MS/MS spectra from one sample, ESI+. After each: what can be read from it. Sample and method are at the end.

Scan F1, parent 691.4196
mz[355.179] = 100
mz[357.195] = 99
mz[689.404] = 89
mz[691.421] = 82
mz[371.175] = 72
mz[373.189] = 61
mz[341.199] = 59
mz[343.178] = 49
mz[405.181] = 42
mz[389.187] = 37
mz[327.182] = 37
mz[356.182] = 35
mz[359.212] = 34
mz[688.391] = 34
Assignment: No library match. No formula scored well. Retention time: 7.2 min.

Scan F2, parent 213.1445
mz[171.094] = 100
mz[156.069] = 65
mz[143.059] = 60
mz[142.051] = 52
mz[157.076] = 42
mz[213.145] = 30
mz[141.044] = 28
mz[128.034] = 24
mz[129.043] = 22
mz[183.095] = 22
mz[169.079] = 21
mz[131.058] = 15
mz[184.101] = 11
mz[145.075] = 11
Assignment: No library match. No formula scored well. Retention time: 7.6 min.

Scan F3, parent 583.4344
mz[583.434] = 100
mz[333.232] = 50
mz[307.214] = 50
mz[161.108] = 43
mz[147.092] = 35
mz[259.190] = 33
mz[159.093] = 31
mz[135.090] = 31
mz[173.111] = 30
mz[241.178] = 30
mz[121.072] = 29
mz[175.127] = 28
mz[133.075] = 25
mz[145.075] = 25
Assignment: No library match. No formula scored well. Retention time: 8.5 min.

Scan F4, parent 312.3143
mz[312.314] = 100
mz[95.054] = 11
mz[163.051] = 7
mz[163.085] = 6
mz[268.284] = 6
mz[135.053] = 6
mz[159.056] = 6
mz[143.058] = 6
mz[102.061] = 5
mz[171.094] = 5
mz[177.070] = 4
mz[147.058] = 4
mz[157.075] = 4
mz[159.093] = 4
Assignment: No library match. No formula scored well. Retention time: 8.9 min.

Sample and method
Organism or sample type: Sarcophyton trocheliophorum
MS platform: maXis
Preparation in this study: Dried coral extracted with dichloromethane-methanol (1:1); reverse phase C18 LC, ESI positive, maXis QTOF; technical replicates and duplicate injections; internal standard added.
Latitude and longitude as deposited: 7.54 N, 134.47 E
Extract: dichloromethane-methanol (1:1)
Method: C18 reverse phase, ESI positive, maXis
Setting: West Channel
Material: soft coral crude extract
Study: Sarcophyton coral samples from Palau
